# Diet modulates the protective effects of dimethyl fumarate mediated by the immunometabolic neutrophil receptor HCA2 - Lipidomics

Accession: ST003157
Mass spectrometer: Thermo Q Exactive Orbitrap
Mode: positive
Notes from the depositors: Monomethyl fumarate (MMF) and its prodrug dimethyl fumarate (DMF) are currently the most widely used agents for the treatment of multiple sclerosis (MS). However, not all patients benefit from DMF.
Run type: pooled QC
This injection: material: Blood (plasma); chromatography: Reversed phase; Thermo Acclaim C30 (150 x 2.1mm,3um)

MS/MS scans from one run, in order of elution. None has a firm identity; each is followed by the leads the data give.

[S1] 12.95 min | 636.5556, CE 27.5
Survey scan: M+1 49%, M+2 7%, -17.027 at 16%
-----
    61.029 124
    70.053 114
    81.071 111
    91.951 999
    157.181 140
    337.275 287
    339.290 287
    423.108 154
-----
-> Main product ions: 339.290 C21H39O3+, 337.275 C21H37O3+, 81.071 C6H9+, 61.029 C2H5O2+. Best ion formula, uncertain: C39H74NO5+. Much of the strong signal is not assigned to this ion.

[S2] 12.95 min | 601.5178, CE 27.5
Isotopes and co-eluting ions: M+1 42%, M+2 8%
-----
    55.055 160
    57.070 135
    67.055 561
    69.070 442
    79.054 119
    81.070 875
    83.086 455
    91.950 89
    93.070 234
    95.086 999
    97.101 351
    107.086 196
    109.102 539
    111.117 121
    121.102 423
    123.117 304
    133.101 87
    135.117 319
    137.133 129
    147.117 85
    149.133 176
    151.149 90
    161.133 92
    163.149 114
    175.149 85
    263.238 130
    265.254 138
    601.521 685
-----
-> Fragments: 109.102 C8H13+, 95.086 C7H11+, 81.070 C6H9+, 67.055 C5H7+. C39H69O4+; most likely C39H70O5 as [M+H-H2O]+. No structure assigned. Likely class: Glycerolipids.

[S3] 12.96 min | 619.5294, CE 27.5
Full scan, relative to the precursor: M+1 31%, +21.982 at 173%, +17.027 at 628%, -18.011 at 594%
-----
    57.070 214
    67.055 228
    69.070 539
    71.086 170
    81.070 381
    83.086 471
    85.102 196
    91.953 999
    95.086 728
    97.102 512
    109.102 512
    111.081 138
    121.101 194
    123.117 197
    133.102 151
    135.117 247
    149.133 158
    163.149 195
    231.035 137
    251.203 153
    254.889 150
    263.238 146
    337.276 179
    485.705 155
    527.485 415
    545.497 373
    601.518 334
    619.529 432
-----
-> Precursor loses H2O to 601.518. Peaks explained: 109.102 C8H13+, 97.102 C7H13+, 95.086 C7H11+, 69.070 C5H9+. Best ion formula, uncertain: C39H71O5+.

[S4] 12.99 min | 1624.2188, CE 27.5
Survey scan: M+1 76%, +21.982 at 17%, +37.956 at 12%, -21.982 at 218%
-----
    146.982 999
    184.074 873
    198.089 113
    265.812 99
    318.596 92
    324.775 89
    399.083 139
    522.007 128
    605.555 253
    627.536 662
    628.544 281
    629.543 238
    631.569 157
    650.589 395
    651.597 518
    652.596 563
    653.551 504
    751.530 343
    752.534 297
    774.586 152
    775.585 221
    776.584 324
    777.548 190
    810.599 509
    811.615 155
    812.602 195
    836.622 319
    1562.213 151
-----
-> Best ion formula, uncertain: C92H173N2O16P2+. Another ion of the same compound would help confirm this. Much of the strong signal is not assigned to this ion.

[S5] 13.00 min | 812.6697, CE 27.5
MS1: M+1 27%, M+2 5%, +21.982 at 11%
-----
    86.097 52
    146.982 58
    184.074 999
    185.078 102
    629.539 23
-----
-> Likely the lipid SM 42:3;O2 (C47H91N2O6P, [M+H]+). The selected precursor is its M+1 isotope peak.

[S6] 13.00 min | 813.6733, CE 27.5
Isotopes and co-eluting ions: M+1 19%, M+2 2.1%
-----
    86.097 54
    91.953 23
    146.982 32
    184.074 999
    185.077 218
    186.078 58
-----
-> Tentatively the lipid SM 42:3;O2 (C47H91N2O6P, [M+H]+). The selected precursor is its M+2 isotope peak.

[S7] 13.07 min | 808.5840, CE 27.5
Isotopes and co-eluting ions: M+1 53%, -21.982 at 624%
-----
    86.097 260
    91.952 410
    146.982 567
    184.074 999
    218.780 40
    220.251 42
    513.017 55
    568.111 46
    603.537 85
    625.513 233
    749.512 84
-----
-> Best ion formula, uncertain: C44H84NNaO8P+. Likely class: Glycerophospholipids. This scan alone may not settle the call.

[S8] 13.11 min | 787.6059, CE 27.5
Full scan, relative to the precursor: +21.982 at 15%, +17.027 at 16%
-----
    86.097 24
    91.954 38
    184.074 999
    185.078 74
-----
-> Ion formula C44H85NO8P+; adduct and structure open. Likely class: Glycerophospholipids. The selected precursor is its M+1 isotope peak.
